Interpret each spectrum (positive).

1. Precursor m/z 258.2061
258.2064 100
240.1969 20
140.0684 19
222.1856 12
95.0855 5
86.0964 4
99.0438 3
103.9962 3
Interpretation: Tentative composition C14H28NO3+. (p = 0.84). Retention time: 2.6 min.
Peak formulas, by exact mass: m/z 86.0964 C5H12N+ (C9H16O3 lost); m/z 95.0855 C7H11+ (C7H17NO3 lost); m/z 99.0438 C5H7O2+ (C9H21NO lost); m/z 222.1856 C14H24NO+ (2 H2O lost); m/z 240.1969 C14H26NO2+ (H2O lost); m/z 258.2064 precursor
Candidates for C14H27NO3 [M+H]+, with the chance of each: CC1NC(CCCCCCCC(=O)O)CCC1O (0.11); not listed (0.89)

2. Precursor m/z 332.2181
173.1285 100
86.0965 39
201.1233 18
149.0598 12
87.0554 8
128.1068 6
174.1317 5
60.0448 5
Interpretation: Tentatively Ser-Ile-Leu, CCC(C)C(NC(=O)C(N)CO)C(=O)NC(CC(C)C)C(=O)O or a related isomer (C15H29N3O5, [M+H]+). Class: Carboxylic acids and derivatives. (p = 0.51). Retention time: 2.6 min.
Peak formulas, by exact mass: m/z 60.0448 C2H6NO+; m/z 86.0965 C5H12N+; m/z 87.0554 C3H7N2O+; m/z 128.1068 C7H14NO+; m/z 149.0598 C9H9O2+ (C6H21N3O3 lost); m/z 173.1285 C8H17N2O2+ (C7H13NO3 lost); m/z 201.1233 C9H17N2O3+ (C6H13NO2 lost)
Candidates for C15H29N3O5 [M+H]+, with the chance of each: Ser-Ile-Ile, CCC(C)C(NC(=O)C(NC(=O)C(N)CO)C(C)CC)C(=O)O (0.16); Ser-Ile-Leu, CCC(C)C(NC(=O)C(N)CO)C(=O)NC(CC(C)C)C(=O)O (0.10); Ser-Leu-Leu, CC(C)CC(NC(=O)C(CC(C)C)NC(=O)C(N)CO)C(=O)O (0.04); Ser-Leu-Ile, CCC(C)C(NC(=O)C(CC(C)C)NC(=O)C(N)CO)C(=O)O (0.04); not listed (0.66)

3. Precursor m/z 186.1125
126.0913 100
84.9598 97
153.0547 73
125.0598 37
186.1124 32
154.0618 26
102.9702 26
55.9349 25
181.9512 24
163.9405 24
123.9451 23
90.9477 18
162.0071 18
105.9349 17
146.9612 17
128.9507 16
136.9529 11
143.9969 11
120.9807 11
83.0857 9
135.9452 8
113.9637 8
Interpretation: C9H16NO3+; most likely C9H15NO3 as [M+H]+. No structure assigned. Much of the strong signal is not assigned to this ion. Retention time: 2.6 min.

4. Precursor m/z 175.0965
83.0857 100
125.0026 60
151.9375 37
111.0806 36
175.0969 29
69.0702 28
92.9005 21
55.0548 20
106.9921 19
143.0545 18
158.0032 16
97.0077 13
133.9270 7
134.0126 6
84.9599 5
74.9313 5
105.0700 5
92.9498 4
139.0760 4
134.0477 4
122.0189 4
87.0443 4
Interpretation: C8H15O4+; most likely C8H14O4 as [M+H]+. No structure assigned. Retention time: 2.7 min.

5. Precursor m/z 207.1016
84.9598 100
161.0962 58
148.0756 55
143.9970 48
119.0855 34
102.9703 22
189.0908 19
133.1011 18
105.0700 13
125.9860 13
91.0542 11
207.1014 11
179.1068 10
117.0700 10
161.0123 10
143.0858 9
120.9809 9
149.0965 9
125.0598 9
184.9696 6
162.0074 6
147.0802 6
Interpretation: Tentative composition C12H15O3+. Much of the strong signal is not assigned to this ion. Retention time: 2.7 min.

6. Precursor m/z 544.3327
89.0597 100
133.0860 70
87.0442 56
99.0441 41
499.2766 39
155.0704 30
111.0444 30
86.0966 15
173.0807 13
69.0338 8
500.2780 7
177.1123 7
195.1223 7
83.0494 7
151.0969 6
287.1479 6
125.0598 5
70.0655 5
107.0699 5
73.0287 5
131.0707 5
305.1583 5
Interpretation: Tentative composition C24H50NO12+. (p = 0.75). Retention time: 2.7 min.
Peak formulas, by exact mass: m/z 69.0338 C4H5O+; m/z 73.0287 C3H5O2+; m/z 83.0494 C5H7O+; m/z 87.0442 C4H7O2+; m/z 89.0597 C4H9O2+; m/z 99.0441 C5H7O2+; m/z 107.0699 C4H11O3+; m/z 111.0444 C6H7O2+; m/z 125.0598 C7H9O2+; m/z 131.0707 C6H11O3+; m/z 133.0860 C6H13O3+; m/z 151.0969 C6H15O4+; m/z 155.0704 C8H11O3+; m/z 173.0807 C8H13O4+; m/z 177.1123 C8H17O4+; m/z 195.1223 C8H19O5+; m/z 287.1479 C14H23O6+; m/z 499.2766 C22H43O12+ (C2H7N lost)

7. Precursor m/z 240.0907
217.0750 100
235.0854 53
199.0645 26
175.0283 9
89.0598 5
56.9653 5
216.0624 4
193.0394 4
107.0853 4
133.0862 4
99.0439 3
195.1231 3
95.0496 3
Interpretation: Reads as metal adduct ion. (p = 0.56). Retention time: 2.7 min.

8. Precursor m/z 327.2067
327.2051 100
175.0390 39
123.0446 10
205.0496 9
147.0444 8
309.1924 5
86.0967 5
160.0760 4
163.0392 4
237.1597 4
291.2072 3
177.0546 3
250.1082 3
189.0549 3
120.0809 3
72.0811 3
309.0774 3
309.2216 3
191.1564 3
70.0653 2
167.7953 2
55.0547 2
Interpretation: Fragments with one fitting formula: 123.0446 C7H7O2+, 120.0809 C8H10N+, 86.0967 C5H12N+, 72.0811 C4H10N+, 70.0653 C4H8N+, 55.0547 C4H7+. No confident formula. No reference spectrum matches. Retention time: 2.8 min.

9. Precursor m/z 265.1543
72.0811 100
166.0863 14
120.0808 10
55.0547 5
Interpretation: Tentatively Valylphenylalanine, CC(C)C(N)C(=O)NC(Cc1ccccc1)C(=O)O or a related isomer (C14H20N2O3, [M+H]+). Class: Carboxylic acids and derivatives. (p = 0.62). Retention time: 2.8 min.
Peak formulas, by exact mass: m/z 55.0547 C4H7+; m/z 72.0811 C4H10N+ (C10H11NO3 lost); m/z 120.0808 C8H10N+ (C6H11NO3 lost); m/z 166.0863 C9H12NO2+ (C5H9NO lost)
Candidates for C14H20N2O3 [M+H]+, with the chance of each: Valylphenylalanine, CC(C)C(N)C(=O)NC(Cc1ccccc1)C(=O)O (0.62); not listed (0.38)

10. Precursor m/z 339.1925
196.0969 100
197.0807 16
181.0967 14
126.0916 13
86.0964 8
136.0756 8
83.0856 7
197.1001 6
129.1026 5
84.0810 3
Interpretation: Fragments with one fitting formula: 129.1026 C6H13N2O+, 126.0916 C7H12NO+, 86.0964 C5H12N+, 83.0856 C6H11+. Formula candidates: C17H27N2O5+ (91% of fragment height). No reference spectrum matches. Retention time: 2.8 min.

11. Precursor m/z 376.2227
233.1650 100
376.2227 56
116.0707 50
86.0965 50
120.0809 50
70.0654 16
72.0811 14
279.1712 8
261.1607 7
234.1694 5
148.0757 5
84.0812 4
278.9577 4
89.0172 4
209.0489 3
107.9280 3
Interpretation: Tentatively Leu-Phe-Pro, CC(C)CC(N)C(=O)NC(Cc1ccccc1)C(=O)N1CCCC1C(=O)O or a related isomer (C20H29N3O4, [M+H]+). (p = 0.52). Retention time: 2.8 min.
Peak formulas, by exact mass: m/z 70.0654 C4H8N+; m/z 72.0811 C4H10N+; m/z 86.0965 C5H12N+; m/z 116.0707 C5H10NO2+; m/z 120.0809 C8H10N+; m/z 148.0757 C9H10NO+; m/z 233.1650 C14H21N2O+ (C6H9NO3 lost); m/z 261.1607 C15H21N2O2+ (C5H9NO2 lost); m/z 279.1712 C15H23N2O3+ (C5H7NO lost); m/z 376.2227 precursor
Candidates for C20H29N3O4 [M+H]+, with the chance of each: Leu-Phe-Pro, CC(C)CC(N)C(=O)NC(Cc1ccccc1)C(=O)N1CCCC1C(=O)O (0.25); Ile-Phe-Pro, CCC(C)C(N)C(=O)NC(Cc1ccccc1)C(=O)N1CCCC1C(=O)O (0.09); Phe-Leu-Pro, CC(C)CC(NC(=O)C(N)Cc1ccccc1)C(=O)N1CCCC1C(=O)O (0.04); Phe-Ile-Pro, CCC(C)C(NC(=O)C(N)Cc1ccccc1)C(=O)N1CCCC1C(=O)O (0.04); not listed (0.58)

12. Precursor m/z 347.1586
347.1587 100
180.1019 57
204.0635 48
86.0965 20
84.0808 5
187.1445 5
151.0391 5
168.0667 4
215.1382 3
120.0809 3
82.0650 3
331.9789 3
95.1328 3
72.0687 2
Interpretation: Fragments with one fitting formula: 120.0809 C8H10N+, 86.0965 C5H12N+, 84.0808 C5H10N+, 82.0650 C5H8N+. Possible markers: 86.0965 (leucine or isoleucine immonium). No confident formula. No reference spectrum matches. Retention time: 2.8 min.

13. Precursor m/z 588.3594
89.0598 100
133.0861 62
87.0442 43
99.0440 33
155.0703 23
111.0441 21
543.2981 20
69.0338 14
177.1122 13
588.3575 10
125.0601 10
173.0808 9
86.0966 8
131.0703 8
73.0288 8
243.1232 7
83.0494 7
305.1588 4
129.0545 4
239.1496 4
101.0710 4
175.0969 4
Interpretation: C26H54NO13+; most likely C26H50O13 as [M+NH4]+. No structure assigned. (p = 0.86). Retention time: 2.8 min.
Peak formulas, by exact mass: m/z 69.0338 C4H5O+; m/z 73.0288 C3H5O2+; m/z 83.0494 C5H7O+; m/z 87.0442 C4H7O2+; m/z 89.0598 C4H9O2+; m/z 99.0440 C5H7O2+; m/z 111.0441 C6H7O2+; m/z 125.0601 C7H9O2+; m/z 129.0545 C6H9O3+; m/z 131.0703 C6H11O3+; m/z 133.0861 C6H13O3+; m/z 155.0703 C8H11O3+; m/z 173.0808 C8H13O4+; m/z 177.1122 C8H17O4+; m/z 243.1232 C12H19O5+; m/z 305.1588 C14H25O7+; m/z 543.2981 C24H47O13+ (C2H7N lost); m/z 588.3575 precursor

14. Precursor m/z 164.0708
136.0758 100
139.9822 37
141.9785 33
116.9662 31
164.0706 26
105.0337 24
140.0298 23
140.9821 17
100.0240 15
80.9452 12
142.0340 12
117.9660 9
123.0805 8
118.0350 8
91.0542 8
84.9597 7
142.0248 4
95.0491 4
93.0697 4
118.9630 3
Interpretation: The ion is C9H10NO2+. This ion alone may not settle the call. Much of the strong signal is not assigned to this ion. Retention time: 2.8 min.

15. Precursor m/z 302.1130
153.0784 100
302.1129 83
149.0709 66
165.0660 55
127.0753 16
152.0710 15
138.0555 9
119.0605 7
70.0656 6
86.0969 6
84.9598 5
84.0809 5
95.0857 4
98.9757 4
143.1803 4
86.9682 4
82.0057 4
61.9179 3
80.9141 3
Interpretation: Tentatively Cc1ncc(CO)c(C=NNc2ccc(C(=O)O)cc2)c1O (C15H15N3O4, [M+H]+). (p = 0.51). Retention time: 2.9 min.
Peak formulas, by exact mass: m/z 70.0656 C4H8N+; m/z 84.0809 C5H10N+; m/z 95.0857 C7H11+; m/z 119.0605 C7H7N2+ (C8H9NO4 lost); m/z 127.0753 C7H11O2+ (C8H5N3O2 lost); m/z 138.0555 C7H8NO2+ (C8H8N2O2 lost); m/z 149.0709 C8H9N2O+ (C7H7NO3 lost); m/z 152.0710 C8H10NO2+ (C7H6N2O2 lost); m/z 153.0784 C8H11NO2+•; m/z 165.0660 C8H9N2O2+ (C7H7NO2 lost); m/z 302.1129 precursor
Candidates for C15H15N3O4 [M+H]+, with the chance of each: Cc1ncc(CO)c(C=NNc2ccc(C(=O)O)cc2)c1O (0.51); Cc1ncc(CO)c(C=NN=Cc2ccc(O)c(O)c2)c1O (0.08); not listed (0.41)

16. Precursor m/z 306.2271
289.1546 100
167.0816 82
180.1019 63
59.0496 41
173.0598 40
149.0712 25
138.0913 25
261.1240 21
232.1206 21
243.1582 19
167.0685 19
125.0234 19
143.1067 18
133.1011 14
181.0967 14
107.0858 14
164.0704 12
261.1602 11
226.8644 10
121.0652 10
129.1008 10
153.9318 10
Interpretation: Fragments with one fitting formula: 107.0858 C8H11+, 59.0496 C3H7O+. No confident formula. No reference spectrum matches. Retention time: 2.9 min.

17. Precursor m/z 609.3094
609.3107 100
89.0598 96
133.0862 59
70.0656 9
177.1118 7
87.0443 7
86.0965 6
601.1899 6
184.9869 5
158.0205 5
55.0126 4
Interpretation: Tentative composition C26H50NaO14+. This ion alone may not settle the call. (p = 0.73). Retention time: 2.9 min.
Peak formulas, by exact mass: m/z 87.0443 C4H7O2+; m/z 89.0598 C4H9O2+; m/z 133.0862 C6H13O3+; m/z 177.1118 C8H17O4+; m/z 609.3107 precursor

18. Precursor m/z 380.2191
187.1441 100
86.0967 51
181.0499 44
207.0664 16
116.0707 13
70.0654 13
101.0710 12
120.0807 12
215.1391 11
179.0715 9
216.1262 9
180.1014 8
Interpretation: Tentatively Thr-Ile-Phe, CCC(C)C(NC(=O)C(N)C(C)O)C(=O)NC(Cc1ccccc1)C(=O)O or a related isomer (C19H29N3O5, [M+H]+). Class: Polypeptides. (p = 0.51). Retention time: 3.0 min.
Peak formulas, by exact mass: m/z 70.0654 C4H8N+; m/z 86.0967 C5H12N+; m/z 101.0710 C4H9N2O+; m/z 116.0707 C5H10NO2+; m/z 120.0807 C8H10N+; m/z 180.1014 C10H14NO2+; m/z 181.0499 C9H9O4+ (C10H21N3O lost); m/z 187.1441 C9H19N2O2+ (C10H11NO3 lost); m/z 207.0664 C11H11O4+ (C8H19N3O lost); m/z 215.1391 C10H19N2O3+ (C9H11NO2 lost)

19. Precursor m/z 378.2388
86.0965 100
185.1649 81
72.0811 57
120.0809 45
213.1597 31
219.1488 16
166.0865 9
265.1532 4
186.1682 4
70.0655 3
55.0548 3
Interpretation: Tentatively Val-Ile-Phe, CCC(C)C(NC(=O)C(N)C(C)C)C(=O)NC(Cc1ccccc1)C(=O)O or a related isomer (C20H31N3O4, [M+H]+). Class: Polypeptides. (p = 0.52). Retention time: 3.0 min.
Peak formulas, by exact mass: m/z 72.0811 C4H10N+; m/z 86.0965 C5H12N+; m/z 120.0809 C8H10N+; m/z 166.0865 C9H12NO2+; m/z 185.1649 C10H21N2O+ (C10H11NO3 lost); m/z 213.1597 C11H21N2O2+ (C9H11NO2 lost); m/z 219.1488 C13H19N2O+ (C7H13NO3 lost); m/z 265.1532 C14H21N2O3+ (C6H11NO lost)
Candidates for C20H31N3O4 [M+H]+, with the chance of each: Val-Leu-Phe, CC(C)CC(NC(=O)C(N)C(C)C)C(=O)NC(Cc1ccccc1)C(=O)O (0.19); Val-Ile-Phe, CCC(C)C(NC(=O)C(N)C(C)C)C(=O)NC(Cc1ccccc1)C(=O)O (0.08); not listed (0.73)

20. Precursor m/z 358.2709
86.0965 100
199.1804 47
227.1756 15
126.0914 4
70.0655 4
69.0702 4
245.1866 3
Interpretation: C18H36N3O4+; most likely C18H35N3O4 as [M+H]+. No structure assigned. (p = 0.98). Retention time: 3.0 min.
Peak formulas, by exact mass: m/z 86.0965 C5H12N+; m/z 199.1804 C11H23N2O+ (C7H13NO3 lost); m/z 227.1756 C12H23N2O2+ (C6H13NO2 lost)
Candidates for C18H35N3O4 [M+H]+, with the chance of each: Leu-leu-leu, CC(C)CC(N)C(=O)NC(CC(C)C)C(=O)NC(CC(C)C)C(=O)O (0.15); Ile-Ile-Ile, CCC(C)C(N)C(=O)NC(C(=O)NC(C(=O)O)C(C)CC)C(C)CC (0.04); not listed (0.81)

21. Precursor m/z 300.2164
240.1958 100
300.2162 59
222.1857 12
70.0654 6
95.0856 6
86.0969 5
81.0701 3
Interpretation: C16H30NO4+; most likely C16H29NO4 as [M+H]+. No structure assigned. (p = 0.86). Retention time: 3.1 min.
Peak formulas, by exact mass: m/z 70.0654 C4H8N+; m/z 86.0969 C5H12N+; m/z 95.0856 C7H11+; m/z 222.1857 C14H24NO+ (C2H6O3 lost); m/z 240.1958 C14H26NO2+ (C2H4O2 lost); m/z 300.2162 precursor
Candidates for C16H29NO4 [M+H]+, with the chance of each: CC(=O)OC1CCC(CCCCCCCC(=O)O)NC1C (in silico) (0.14); CCCCCC=CCCCNC(C(=O)O)C(C)OC(C)=O (0.10); 10-methoxy-10-oxo-9-piperidin-1-yldecanoic acid, COC(=O)C(CCCCCCCC(=O)O)N1CCCCC1 (0.03); not listed (0.73)

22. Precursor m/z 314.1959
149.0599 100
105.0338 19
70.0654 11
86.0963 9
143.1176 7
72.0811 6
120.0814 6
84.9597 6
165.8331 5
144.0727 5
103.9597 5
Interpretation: C16H28NO5+; most likely C16H24O5 as [M+NH4]+. No structure assigned. Class: Benzene and substituted derivatives. (p = 0.77). Retention time: 3.1 min.
Peak formulas, by exact mass: m/z 105.0338 C7H5O+; m/z 149.0599 C9H9O2+ (C7H19NO3 lost)
Candidates for C16H24O5 [M+NH4]+, with the chance of each: 2-[2-(2-propan-2-yloxyethoxy)ethoxy]ethyl benzoate, CC(C)OCCOCCOCCOC(=O)c1ccccc1 (0.23); 2-[2-(2-propoxyethoxy)ethoxy]ethyl benzoate, CCCOCCOCCOCCOC(=O)c1ccccc1 (in silico) (0.11); not listed (0.66)

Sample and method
Organism or sample type: Homo sapiens
Instrument: Q Exactive
Dilution factor: DF10
Method: C18 RP-UHPLC Q Exactive positive
Dose: 20 mg feces
Material: feces
Dataset: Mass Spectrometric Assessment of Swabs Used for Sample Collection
Tags: Swab, metabolomics, GNPS, feces
